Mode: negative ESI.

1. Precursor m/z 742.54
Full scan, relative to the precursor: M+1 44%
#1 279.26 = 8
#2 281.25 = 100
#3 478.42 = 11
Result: Best ion formula, uncertain: C41H77NO8P-. Elutes at 77.8 min. Energy setting: 35.

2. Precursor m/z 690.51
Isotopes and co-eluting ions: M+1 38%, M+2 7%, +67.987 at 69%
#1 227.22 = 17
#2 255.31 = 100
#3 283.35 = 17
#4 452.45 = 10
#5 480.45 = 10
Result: Best ion formula, uncertain: C37H73NO8P-. A better scan would help confirm this. Elutes at 77.2 min. Energy setting: 35.

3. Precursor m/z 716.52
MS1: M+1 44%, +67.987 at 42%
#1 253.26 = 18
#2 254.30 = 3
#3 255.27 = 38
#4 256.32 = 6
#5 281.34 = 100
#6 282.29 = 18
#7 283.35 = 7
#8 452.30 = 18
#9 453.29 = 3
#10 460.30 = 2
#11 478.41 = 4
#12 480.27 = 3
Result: Best ion formula, uncertain: C39H75NO8P-. A better scan would help confirm this. Elutes at 78.6 min. Energy setting: 35.

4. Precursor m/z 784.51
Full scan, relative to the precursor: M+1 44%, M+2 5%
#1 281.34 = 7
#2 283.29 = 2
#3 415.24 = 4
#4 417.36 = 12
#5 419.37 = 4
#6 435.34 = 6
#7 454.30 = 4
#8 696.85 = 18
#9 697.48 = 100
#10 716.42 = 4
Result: Best ion formula, uncertain: C42H75NO10P-. Elutes at 78.4 min. Energy setting: 35.

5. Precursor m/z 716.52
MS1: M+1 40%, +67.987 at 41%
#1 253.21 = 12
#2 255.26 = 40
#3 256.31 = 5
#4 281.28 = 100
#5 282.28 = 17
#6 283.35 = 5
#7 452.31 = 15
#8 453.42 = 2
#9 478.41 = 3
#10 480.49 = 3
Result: Best ion formula, uncertain: C39H75NO8P-. A better scan would help confirm this. Elutes at 77.5 min. Energy setting: 35.

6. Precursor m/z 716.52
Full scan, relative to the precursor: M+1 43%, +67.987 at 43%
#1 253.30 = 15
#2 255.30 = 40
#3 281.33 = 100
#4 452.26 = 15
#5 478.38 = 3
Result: Best ion formula, uncertain: C39H75NO8P-. A better scan would help confirm this. Elutes at 77.7 min. Energy setting: 35.

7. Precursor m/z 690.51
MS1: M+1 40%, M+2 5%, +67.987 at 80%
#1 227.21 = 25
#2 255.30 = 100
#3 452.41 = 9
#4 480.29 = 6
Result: Best ion formula, uncertain: C37H73NO8P-. Elutes at 77.7 min. Energy setting: 35.

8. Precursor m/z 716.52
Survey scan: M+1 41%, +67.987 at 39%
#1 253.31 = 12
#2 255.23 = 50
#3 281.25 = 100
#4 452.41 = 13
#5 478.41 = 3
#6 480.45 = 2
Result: Best ion formula, uncertain: C39H75NO8P-. Elutes at 77.6 min. Energy setting: 35.

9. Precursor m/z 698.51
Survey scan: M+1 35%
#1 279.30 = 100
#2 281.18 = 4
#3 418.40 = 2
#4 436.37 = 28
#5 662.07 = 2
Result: Composition C39H73NO7P-; not identified further. A better scan would help confirm this. Elutes at 77.5 min. Energy setting: 35.

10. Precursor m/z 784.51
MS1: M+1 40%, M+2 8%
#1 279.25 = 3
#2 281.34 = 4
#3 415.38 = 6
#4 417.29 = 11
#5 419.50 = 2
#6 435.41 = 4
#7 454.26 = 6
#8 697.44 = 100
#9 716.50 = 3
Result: A weak lead: PS 36:3, C42H76NO10P, [M-H]-. Elutes at 77.9 min. Energy setting: 35.

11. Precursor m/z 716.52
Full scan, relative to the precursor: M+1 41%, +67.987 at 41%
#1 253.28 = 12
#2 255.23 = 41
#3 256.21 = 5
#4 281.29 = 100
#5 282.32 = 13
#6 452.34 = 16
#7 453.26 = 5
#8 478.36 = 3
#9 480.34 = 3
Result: Best ion formula, uncertain: C39H75NO8P-. Elutes at 78.1 min. Energy setting: 35.

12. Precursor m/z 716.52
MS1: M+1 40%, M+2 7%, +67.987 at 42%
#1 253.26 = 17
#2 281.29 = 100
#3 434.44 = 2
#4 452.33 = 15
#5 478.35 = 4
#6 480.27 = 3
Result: Best ion formula, uncertain: C39H75NO8P-. A better scan would help confirm this. Elutes at 77.8 min. Energy setting: 35.

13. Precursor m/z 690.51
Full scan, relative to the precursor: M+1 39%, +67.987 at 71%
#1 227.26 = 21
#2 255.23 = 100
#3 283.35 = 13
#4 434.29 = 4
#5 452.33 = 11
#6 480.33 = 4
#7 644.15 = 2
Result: A weak lead: PE 32:0, C37H74NO8P, [M-H]-. Elutes at 77.3 min. Energy setting: 35.

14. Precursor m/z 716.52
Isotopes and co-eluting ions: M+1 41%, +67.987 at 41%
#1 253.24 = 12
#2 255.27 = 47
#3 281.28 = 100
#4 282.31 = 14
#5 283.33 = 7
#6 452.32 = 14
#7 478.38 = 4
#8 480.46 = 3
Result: Best ion formula, uncertain: C39H75NO8P-. A better scan would help confirm this. Elutes at 77.1 min. Energy setting: 35.

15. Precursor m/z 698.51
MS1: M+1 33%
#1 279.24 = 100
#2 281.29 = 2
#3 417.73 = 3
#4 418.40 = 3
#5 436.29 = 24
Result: C39H73NO7P-; most likely C39H74NO7P as [M-H]-. No structure assigned. Elutes at 77.5 min. Energy setting: 35.

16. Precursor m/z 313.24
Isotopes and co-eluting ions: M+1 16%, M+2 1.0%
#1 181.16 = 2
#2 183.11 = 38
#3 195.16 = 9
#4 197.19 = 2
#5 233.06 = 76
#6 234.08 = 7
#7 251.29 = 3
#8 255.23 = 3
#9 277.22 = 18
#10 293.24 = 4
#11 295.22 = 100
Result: Best ion formula, uncertain: C18H33O4-. A better scan would help confirm this. Elutes at 78.1 min. Energy setting: 35.

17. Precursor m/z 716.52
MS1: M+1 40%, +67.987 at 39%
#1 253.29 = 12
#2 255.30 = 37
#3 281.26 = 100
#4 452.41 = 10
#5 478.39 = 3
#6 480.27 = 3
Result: Best ion formula, uncertain: C39H75NO8P-. Elutes at 77.4 min. Energy setting: 35.

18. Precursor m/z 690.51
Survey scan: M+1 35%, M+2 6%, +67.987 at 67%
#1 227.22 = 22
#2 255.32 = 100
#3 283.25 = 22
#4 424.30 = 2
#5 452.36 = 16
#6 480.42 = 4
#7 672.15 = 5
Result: Best ion formula, uncertain: C37H73NO8P-. A better scan would help confirm this. Elutes at 77.7 min. Energy setting: 35.

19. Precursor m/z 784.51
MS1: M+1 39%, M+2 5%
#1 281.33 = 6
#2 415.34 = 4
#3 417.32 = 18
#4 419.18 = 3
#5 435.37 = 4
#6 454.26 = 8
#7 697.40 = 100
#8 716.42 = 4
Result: Best ion formula, uncertain: C42H75NO10P-. A better scan would help confirm this. Elutes at 77.1 min. Energy setting: 35.

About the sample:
Listed for the study as a whole: food metagenome, blank sample
MS platform: LTQ-FT (Thermo Fisher Scientific)
This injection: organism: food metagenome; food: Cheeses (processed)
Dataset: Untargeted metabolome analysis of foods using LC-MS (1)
